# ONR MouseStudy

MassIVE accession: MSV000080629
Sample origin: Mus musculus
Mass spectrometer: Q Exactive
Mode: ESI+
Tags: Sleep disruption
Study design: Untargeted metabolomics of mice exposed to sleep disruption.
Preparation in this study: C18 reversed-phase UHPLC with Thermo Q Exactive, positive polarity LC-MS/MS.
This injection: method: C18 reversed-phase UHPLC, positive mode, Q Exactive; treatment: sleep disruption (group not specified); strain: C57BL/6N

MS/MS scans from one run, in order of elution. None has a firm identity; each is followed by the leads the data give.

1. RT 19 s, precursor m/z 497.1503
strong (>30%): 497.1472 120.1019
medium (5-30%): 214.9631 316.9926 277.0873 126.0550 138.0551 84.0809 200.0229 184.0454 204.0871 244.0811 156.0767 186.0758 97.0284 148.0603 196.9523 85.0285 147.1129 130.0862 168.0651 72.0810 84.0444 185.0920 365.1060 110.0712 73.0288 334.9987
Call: Small ions: 147.1129 C6H15N2O2+, 138.0551 C7H8NO2+, 126.0550 C6H8NO2+, 120.1019 C5H14NO2+, 85.0285 C4H5O2+, 84.0809 C5H10N+, 84.0444 C4H6NO+, 73.0288 C3H5O2+, 72.0810 C4H10N+. No formula scored well. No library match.

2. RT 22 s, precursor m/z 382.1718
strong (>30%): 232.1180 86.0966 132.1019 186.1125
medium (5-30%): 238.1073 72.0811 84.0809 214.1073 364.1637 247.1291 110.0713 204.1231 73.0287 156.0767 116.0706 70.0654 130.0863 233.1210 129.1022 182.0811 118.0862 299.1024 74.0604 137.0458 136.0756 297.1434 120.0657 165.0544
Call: Likely formula C15H27NO10 ([M+H]+, ion C15H28NO10+). Likely class: Carboxylic acids and derivatives.
Peaks: 70.0654 C4H8N+; 72.0811 C4H10N+; 73.0287 C3H5O2+; 74.0604 C3H8NO+; 84.0809 C5H10N+; 86.0966 C5H12N+; 116.0706 C5H10NO2+; 118.0862 C5H12NO2+; 120.0657 C4H10NO3+; 130.0863 C6H12NO2+; 132.1019 C6H14NO2+; 136.0756 C8H10NO+; 165.0544 C9H9O3+; 182.0811 C9H12NO3+; 186.1125 C9H16NO3+; 204.1231 C9H18NO4+; 214.1073 C10H16NO4+; 232.1180 C10H18NO5+; 238.1073 C12H16NO4+

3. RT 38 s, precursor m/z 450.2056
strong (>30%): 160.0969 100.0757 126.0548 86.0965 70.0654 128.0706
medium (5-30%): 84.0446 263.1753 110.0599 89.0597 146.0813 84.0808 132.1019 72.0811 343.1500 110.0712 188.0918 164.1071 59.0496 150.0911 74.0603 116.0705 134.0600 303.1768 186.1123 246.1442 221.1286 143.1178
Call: Small ions: 164.1071 C10H14NO+, 160.0969 C7H14NO3+, 146.0813 C6H12NO3+, 128.0706 C6H10NO2+, 116.0705 C5H10NO2+, 110.0712 C5H8N3+, 89.0597 C4H9O2+, 86.0965 C5H12N+, 84.0808 C5H10N+, 84.0446 C4H6NO+, 74.0603 C3H8NO+, 72.0811 C4H10N+, 70.0654 C4H8N+, 59.0496 C3H7O+. Tentative formulas, best first: C22H32N3O5S+ (96% of fragment height). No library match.
